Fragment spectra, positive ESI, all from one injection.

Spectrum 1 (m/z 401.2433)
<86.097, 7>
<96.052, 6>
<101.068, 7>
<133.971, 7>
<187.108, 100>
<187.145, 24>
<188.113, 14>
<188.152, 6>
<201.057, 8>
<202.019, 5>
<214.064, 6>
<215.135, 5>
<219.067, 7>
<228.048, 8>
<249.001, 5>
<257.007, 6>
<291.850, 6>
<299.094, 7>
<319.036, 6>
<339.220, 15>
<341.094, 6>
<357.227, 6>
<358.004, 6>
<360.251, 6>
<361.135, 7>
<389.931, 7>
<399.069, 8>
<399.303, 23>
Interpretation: Tentative composition C23H33N2O4+. Estimated probability 0.86. It comes off at 99 s.
Annotated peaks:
m/z 86.097 C5H12N+
m/z 187.108 C8H15N2O3+
m/z 339.220 C22H29NO2+•
Chance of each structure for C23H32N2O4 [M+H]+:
Pinoxaden, CCc1cc(C)cc(CC)c1-c1c(OC(=O)C(C)(C)C)n2n(c1=O)CCOCC2 (26%)
not listed (74%)

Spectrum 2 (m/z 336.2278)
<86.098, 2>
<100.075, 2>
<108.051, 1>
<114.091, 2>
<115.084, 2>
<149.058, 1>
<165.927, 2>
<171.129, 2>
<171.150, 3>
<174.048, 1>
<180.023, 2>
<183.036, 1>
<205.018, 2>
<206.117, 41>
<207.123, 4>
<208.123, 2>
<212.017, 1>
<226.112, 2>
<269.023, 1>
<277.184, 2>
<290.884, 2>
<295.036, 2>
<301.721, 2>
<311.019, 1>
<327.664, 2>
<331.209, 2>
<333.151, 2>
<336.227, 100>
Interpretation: Ion C18H30N3O3+, likely [M+H]+ of C18H29N3O3; structure open. Class: Phenols. A better scan would help confirm this. Estimated probability 0.92. It comes off at 92 s.
Annotated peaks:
m/z 100.075 C5H10NO+
m/z 114.091 C6H12NO+
m/z 171.150 C9H19N2O+
m/z 206.117 C12H16NO2+
m/z 336.227 precursor
Chance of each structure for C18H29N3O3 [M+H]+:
CC(=O)NCCCCNCCCNC(=O)CCc1ccc(O)cc1 (in silico) (20%)
not listed (80%)

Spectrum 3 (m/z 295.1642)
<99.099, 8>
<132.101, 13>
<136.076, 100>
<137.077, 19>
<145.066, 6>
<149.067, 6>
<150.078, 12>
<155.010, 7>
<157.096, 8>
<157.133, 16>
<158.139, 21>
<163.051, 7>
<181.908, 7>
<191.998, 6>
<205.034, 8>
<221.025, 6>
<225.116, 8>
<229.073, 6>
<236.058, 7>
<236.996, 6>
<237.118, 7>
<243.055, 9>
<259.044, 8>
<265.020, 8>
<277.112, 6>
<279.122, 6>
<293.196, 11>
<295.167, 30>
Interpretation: [M+H]+ of C15H22N2O4; a weak lead is H-Tyr-Leu-OH, CC(C)CC(NC(=O)C(N)Cc1ccc(O)cc1)C(=O)O or something close to it. A better scan would help confirm this. Estimated probability 0.63. It comes off at 113 s.
Annotated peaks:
m/z 136.076 C8H10NO+
m/z 155.010 C5H3N2O4+
m/z 157.133 C8H17N2O+
m/z 163.051 C8H7N2O2+
m/z 295.167 precursor
Chance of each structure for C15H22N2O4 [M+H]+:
H-Tyr-Leu-OH, CC(C)CC(NC(=O)C(N)Cc1ccc(O)cc1)C(=O)O (13%)
H-Tyr-Ile-OH, CCC(C)C(NC(=O)C(N)Cc1ccc(O)cc1)C(=O)O (4%)
not listed (83%)

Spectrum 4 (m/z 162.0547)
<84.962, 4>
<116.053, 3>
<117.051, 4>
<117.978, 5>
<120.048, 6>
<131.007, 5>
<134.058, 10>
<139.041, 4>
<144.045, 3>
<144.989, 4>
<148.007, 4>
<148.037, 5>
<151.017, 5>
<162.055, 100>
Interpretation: Composition C9H8NO2+; not identified further. A better scan would help confirm this. It comes off at 94 s.

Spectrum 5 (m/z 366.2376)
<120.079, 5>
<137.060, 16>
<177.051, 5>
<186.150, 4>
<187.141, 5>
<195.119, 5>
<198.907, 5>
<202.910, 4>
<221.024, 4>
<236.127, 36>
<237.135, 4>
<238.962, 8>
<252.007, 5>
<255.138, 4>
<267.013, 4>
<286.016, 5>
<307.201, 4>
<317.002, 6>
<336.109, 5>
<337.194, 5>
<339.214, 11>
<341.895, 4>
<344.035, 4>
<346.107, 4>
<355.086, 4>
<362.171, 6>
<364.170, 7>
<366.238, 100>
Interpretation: Composition C19H32N3O4+; not identified further. A better scan would help confirm this. It comes off at 114 s.

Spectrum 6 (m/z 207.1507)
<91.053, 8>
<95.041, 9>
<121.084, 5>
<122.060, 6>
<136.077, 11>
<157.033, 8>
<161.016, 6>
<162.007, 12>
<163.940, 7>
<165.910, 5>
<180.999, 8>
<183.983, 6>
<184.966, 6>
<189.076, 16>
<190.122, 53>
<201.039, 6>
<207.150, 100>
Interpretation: Tentative composition C12H19N2O+. A better scan would help confirm this. It comes off at 70 s.

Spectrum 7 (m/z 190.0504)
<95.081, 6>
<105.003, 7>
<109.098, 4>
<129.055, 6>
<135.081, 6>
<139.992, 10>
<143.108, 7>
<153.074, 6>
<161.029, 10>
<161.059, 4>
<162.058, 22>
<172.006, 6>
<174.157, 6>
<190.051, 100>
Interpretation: Composition C10H8NO3+; not identified further. A better scan would help confirm this. It comes off at 82 s.

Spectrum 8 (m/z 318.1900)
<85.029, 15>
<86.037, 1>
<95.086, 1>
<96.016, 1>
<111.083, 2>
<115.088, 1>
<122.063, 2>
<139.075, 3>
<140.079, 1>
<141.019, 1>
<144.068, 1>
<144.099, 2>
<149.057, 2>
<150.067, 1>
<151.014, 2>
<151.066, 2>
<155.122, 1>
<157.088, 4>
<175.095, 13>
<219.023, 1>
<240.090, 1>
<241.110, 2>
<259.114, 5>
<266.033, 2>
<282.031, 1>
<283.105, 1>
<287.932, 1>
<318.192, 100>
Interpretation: Composition C15H28NO6+; not identified further. A better scan would help confirm this. It comes off at 129 s.

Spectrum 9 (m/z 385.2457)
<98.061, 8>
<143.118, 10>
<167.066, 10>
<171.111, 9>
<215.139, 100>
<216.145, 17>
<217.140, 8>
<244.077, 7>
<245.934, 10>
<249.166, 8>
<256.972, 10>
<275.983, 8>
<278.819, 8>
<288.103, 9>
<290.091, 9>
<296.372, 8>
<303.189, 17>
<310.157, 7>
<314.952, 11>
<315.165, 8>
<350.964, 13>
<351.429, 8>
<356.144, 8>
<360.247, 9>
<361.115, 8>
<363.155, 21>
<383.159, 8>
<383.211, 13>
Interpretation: Tentative composition C18H33N4O5+. Estimated probability 0.60. It comes off at 119 s.
Annotated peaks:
m/z 143.118 C7H15N2O+
m/z 167.066 C4H11N2O5+
m/z 215.139 C10H19N2O3+
m/z 315.165 C13H23N4O5+ loss of C5H10

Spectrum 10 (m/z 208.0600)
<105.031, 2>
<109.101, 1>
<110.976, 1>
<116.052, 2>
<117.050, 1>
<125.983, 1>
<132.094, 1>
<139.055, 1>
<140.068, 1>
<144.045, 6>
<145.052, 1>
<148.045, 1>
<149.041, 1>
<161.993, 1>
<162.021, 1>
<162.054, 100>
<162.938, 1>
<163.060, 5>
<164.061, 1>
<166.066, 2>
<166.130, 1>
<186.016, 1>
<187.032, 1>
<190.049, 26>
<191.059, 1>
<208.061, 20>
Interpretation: Ion C10H10NO4+, likely [M+H]+ of C10H9NO4; structure open. A better scan would help confirm this. Estimated probability 0.90. It comes off at 93 s.
Annotated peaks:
m/z 144.045 C9H6NO+ loss of CH2O2 + H2O
m/z 162.054 C9H8NO2+ loss of CH2O2
m/z 190.049 C10H8NO3+ loss of H2O
m/z 208.061 precursor

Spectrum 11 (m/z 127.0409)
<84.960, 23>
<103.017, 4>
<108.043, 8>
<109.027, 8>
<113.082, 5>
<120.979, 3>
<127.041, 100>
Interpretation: Likely inorganic or metal-containing ion. A better scan would help confirm this. Estimated probability 0.78. It comes off at 77 s.

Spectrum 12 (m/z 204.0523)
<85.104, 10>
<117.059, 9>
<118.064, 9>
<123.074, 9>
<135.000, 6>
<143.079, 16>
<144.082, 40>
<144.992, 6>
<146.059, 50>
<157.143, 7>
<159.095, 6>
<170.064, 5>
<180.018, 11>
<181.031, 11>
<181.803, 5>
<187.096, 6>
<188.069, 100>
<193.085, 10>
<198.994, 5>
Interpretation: No confident formula. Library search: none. It comes off at 65 s.

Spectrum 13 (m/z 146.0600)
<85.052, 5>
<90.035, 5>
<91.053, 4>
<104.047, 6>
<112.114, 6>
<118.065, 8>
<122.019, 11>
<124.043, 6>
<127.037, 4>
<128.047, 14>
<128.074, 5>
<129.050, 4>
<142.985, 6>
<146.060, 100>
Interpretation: Composition C9H8NO+; not identified further. May be an in-source fragment. It comes off at 129 s.

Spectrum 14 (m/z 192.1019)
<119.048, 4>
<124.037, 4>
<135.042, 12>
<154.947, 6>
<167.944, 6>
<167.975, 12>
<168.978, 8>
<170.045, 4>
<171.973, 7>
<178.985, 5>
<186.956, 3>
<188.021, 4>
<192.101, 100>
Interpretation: Tentative composition C11H14NO2+. A better scan would help confirm this. It comes off at 124 s.

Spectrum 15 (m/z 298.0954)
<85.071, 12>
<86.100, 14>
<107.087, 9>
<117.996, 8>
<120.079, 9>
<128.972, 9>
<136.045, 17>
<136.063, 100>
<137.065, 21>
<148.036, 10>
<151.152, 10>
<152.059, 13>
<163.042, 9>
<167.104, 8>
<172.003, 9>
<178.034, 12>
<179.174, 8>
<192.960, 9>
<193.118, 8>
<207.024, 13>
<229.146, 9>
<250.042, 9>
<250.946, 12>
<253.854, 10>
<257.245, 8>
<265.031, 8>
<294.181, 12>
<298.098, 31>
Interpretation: [M+H]+ of C11H15N5O3S; a weak lead is 5'-methylthioadenosine, CSCC1OC(n2cnc3c(N)ncnc32)C(O)C1O or something close to it. A better scan would help confirm this. Estimated probability 0.52. It comes off at 70 s.
Annotated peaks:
m/z 117.996 C3H4NO2S+
m/z 136.063 C5H6N5+
m/z 152.059 C7H8N2O2+•
m/z 163.042 C6H11O3S+
m/z 298.098 precursor
Chance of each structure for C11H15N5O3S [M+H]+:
5'-methylthioadenosine, CSCC1OC(n2cnc3c(N)ncnc32)C(O)C1O (21%)
CSC1C(O)C(CO)OC1n1cnc2c(N)ncnc21 (7%)
2-(6-aminopurin-9-yl)-5-(2-sulfanylethyl)oxolane-3,4-diol, Nc1ncnc2c1ncn2C1OC(CCS)C(O)C1O (3%)
not listed (69%)

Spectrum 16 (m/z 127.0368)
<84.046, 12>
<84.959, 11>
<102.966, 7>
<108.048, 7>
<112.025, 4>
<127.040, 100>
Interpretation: Likely inorganic or metal-containing ion. A better scan would help confirm this. Estimated probability 0.76. It comes off at 92 s.

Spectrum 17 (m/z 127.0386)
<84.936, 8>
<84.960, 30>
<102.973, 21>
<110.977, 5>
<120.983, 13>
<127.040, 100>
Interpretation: Tentative composition C6H7O3+. A better scan would help confirm this. It comes off at 103 s.

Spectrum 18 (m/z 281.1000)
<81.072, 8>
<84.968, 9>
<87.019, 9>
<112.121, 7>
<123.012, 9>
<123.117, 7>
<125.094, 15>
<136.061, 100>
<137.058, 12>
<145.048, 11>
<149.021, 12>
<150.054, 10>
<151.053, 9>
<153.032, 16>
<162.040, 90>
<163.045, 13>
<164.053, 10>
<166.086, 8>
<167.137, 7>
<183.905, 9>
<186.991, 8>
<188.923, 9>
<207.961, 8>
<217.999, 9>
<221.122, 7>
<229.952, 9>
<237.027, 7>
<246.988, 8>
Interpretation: Ion C10H13N6O4+, likely [M+H]+ of C10H12N6O4; structure open. A better scan would help confirm this. Estimated probability 0.88. It comes off at 64 s.
Annotated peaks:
m/z 87.019 C2H3N2O2+
m/z 136.061 C4H10NO4+
Chance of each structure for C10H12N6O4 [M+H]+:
3-hydroxy-2-(7H-purin-6-ylcarbamoylamino)butanoic acid, CC(O)C(NC(=O)Nc1ncnc2nc[nH]c12)C(=O)O (12%)
not listed (88%)

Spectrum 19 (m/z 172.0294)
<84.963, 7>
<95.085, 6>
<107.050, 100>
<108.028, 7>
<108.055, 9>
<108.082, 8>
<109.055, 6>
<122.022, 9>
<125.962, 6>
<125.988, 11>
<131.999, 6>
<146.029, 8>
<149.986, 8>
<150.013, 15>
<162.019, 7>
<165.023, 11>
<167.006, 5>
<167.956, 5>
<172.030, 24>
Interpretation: Tentative composition C4H6N5OS+. May be an in-source fragment. Some main peaks are unassigned, so the spectrum may be mixed. It comes off at 88 s.

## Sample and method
Species: Homo sapiens
Acquired on: impact
Method: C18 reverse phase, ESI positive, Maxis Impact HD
Clinical group: healthy
Material: feces
Extract: ethanol-water (9:1)
Time: day 6
Project: Malawi Legume Study
